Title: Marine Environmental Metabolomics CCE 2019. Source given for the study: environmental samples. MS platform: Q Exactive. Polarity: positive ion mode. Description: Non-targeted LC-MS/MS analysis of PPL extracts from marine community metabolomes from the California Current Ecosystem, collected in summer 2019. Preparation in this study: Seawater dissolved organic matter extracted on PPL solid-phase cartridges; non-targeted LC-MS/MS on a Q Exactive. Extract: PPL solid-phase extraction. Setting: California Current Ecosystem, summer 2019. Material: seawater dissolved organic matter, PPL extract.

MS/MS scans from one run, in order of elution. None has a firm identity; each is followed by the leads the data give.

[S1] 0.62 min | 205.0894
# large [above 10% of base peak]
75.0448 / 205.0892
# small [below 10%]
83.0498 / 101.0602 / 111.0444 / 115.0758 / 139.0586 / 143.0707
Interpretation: Tentative composition C8H14NO5+. The selected precursor is its M+1 isotope peak. Estimated probability 0.76.

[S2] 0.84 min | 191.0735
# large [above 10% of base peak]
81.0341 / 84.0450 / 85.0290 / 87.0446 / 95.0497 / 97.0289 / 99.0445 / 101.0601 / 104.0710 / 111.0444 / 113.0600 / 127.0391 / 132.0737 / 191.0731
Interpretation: Low-mass fragments fit 113.0600 C6H9O2+, 101.0601 C5H9O2+, 99.0445 C5H7O2+, 87.0446 C4H7O2+, 85.0290 C4H5O2+.

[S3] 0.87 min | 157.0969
# large [above 10% of base peak]
97.0765 [C5H9N2+] / 114.0554 [C5H8NO2+] / 157.0973 [precursor]
# small [below 10%]
83.0497 / 97.0289 [C5H5O2+] / 98.0606 / 111.0446 [C6H7O2+] / 112.0760 / 115.0584 / 116.0710 [C5H10NO2+] / 125.0235 / 139.0388 / 140.0706 / 143.0341
Interpretation: Ion C7H13N2O2+, likely [M+H]+ of C7H12N2O2; structure open. Estimated probability 0.86.

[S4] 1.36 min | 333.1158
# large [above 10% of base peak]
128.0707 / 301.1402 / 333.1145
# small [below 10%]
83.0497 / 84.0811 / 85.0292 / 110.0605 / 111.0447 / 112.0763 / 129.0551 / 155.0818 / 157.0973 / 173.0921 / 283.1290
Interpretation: Low-mass fragments fit 173.0921 C7H13N2O3+, 157.0973 C7H13N2O2+, 155.0818 C7H11N2O2+, 129.0551 C6H9O3+, 128.0707 C6H10NO2+, 112.0763 C6H10NO+, 111.0447 C6H7O2+, 110.0605 C6H8NO+, 85.0292 C4H5O2+, 84.0811 C5H10N+, 83.0497 C5H7O+.

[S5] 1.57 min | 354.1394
# large [above 10% of base peak]
75.0448 [C3H7O2+] / 85.0290 [C4H5O2+] / 160.0970 [C7H14NO3+] / 322.1486
# small [below 10%]
83.0499 [C5H7O+] / 101.0602 [C5H9O2+] / 111.0445 [C6H7O2+] / 129.0549 [C6H9O3+] / 147.0652 [C6H11O4+] / 159.0288 [C6H7O5+] / 305.0878 [C12H17O9+] / 336.1070 / 337.1006 / 337.1381
Interpretation: Tentatively COC1OC(C)C(O)C(O)C1OC1OC(C(=O)O)=CC(O)C1O or a related isomer (C13H20O10, [M+NH4]+). Estimated probability 0.50.

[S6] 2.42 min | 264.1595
# large [above 10% of base peak]
190.1227 [C12H16NO+] / 264.1598 [precursor]
# small [below 10%]
110.0606 [C6H8NO+] / 111.0444 [C6H7O2+] / 126.0551 [C6H8NO2+] / 128.0708 [C6H10NO2+] / 138.0550 [C7H8NO2+] / 182.0813 [C9H12NO3+] / 204.1016 [C12H14NO2+] / 214.1069 / 218.1175 [C13H16NO2+] / 232.0968 / 232.1180 / 246.1115
Interpretation: Ion C15H22NO3+, likely [M+H]+ of C15H21NO3; structure open. Estimated probability 0.77.

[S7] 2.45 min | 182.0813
# large [above 10% of base peak]
182.0813 [precursor]
# small [below 10%]
81.0706 [C6H9+] / 93.0704 [C7H9+] / 122.0604 [C7H8NO+] / 123.0443 [C7H7O2+] / 123.1170 / 133.1014 / 136.0759 [C8H10NO+] / 137.0835 [C8H11NO+•] / 140.0707 [C7H10NO2+] / 140.1069 / 151.1118 / 164.0706 [C9H10NO2+] / 164.1071
Interpretation: Ion C9H12NO3+, likely [M+H]+ of C9H11NO3; structure open. Estimated probability 0.74.

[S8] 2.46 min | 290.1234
# large [above 10% of base peak]
85.0653 [C5H9O+] / 98.0605 [C5H8NO+] / 99.0445 [C5H7O2+] / 119.0858 [C9H11+] / 126.0551 [C6H8NO2+] / 137.0962 [C9H13O+] / 138.0551 [C7H8NO2+] / 144.0655 [C6H10NO3+] / 161.1326 / 168.0655 [C8H10NO3+] / 207.1381 / 225.1486 / 254.1753 / 272.1862
Interpretation: Ion C12H20NO7+, likely [M+H]+ of C12H19NO7; structure open. Estimated probability 0.70.

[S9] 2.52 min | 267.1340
# large [above 10% of base peak]
124.0760 [C7H10NO+] / 222.1486 / 231.1137 [C13H15N2O2+] / 235.1079 [C12H15N2O3+] / 249.1241 [C13H17N2O3+] / 250.1071 / 267.1347 [precursor]
# small [below 10%]
136.0760 [C8H10NO+] / 179.0825 [C9H11N2O2+] / 190.1225 [C12H16NO+] / 204.1022 [C12H14NO2+] / 221.1290 [C12H17N2O2+] / 222.1140 [C12H16NO3+] / 235.1438
Interpretation: Ion C13H19N2O4+, likely [M+H]+ of C13H18N2O4; structure open. Estimated probability 0.73.

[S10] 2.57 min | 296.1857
# large [above 10% of base peak]
296.1860 [precursor]
# small [below 10%]
111.0444 [C6H7O2+] / 124.1124 [C8H14N+] / 125.0236 [C6H5O3+] / 127.0396 [C6H7O3+] / 169.0495 [C8H9O4+] / 211.0608 / 229.0707 / 250.1059 / 250.1444 [C14H20NO3+] / 278.1038 / 278.1404 / 278.1758 [C16H24NO3+] / 279.1339
Interpretation: Tentative composition C16H26NO4+. Estimated probability 0.72.

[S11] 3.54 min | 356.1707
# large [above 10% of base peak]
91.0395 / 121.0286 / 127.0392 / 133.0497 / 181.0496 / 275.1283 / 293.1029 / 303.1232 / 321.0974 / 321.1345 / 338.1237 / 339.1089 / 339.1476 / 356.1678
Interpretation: Neutral losses: H2O + NH3 to 321.1345. Low-mass fragments fit 127.0392 C6H7O3+, 91.0395 C3H7O3+.

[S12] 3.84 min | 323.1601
# large [above 10% of base peak]
259.1069 / 263.1385 / 273.1234 [C15H17N2O3+] / 291.0976 / 291.1341 [C15H19N2O4+] / 305.1115 / 305.1489 / 306.1345 [C16H20NO5+] / 323.1606 [precursor]
# small [below 10%]
124.0760 [C7H10NO+] / 232.0968 [C13H14NO3+] / 246.1129 [C14H16NO3+] / 263.1021 / 274.1079 [C15H16NO4+]
Interpretation: Tentative composition C16H23N2O5+. Estimated probability 0.81.

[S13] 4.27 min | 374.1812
# large [above 10% of base peak]
247.0963 / 261.0760 [C14H13O5+] / 261.1122 [C15H17O4+] / 275.1278 [C16H19O4+] / 279.0862 / 293.1022 [C15H17O6+] / 293.1381 / 311.1124 [C15H19O7+] / 321.0968 / 321.1332 [C17H21O6+] / 325.0914 / 339.1072 / 339.1441 [C17H23O7+] / 357.1173
Interpretation: Ion C17H28NO8+, likely [M+NH4]+ of C17H24O8; structure open. Estimated probability 0.95.

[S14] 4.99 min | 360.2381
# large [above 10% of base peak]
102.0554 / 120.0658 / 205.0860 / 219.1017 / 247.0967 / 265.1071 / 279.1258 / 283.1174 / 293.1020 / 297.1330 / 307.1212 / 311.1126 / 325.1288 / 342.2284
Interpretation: Neutral losses: H2O to 342.2284. Low-mass fragments fit 120.0658 C4H10NO3+, 102.0554 C4H8NO2+.

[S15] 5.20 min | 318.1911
# large [above 10% of base peak]
81.0705 [C6H9+] / 99.0809 [C6H11O+] / 100.0762 [C5H10NO+] / 115.0757 [C6H11O2+] / 127.0756 [C7H11O2+] / 132.1021 [C6H14NO2+] / 195.1019 / 205.0859 [C12H13O3+] / 223.0968 [C12H15O4+] / 241.1070 [C12H17O5+] / 251.0916 / 255.1229 [C13H19O5+] / 269.1020 / 283.1180
Interpretation: Tentative composition C15H28NO6+. Estimated probability 0.72.
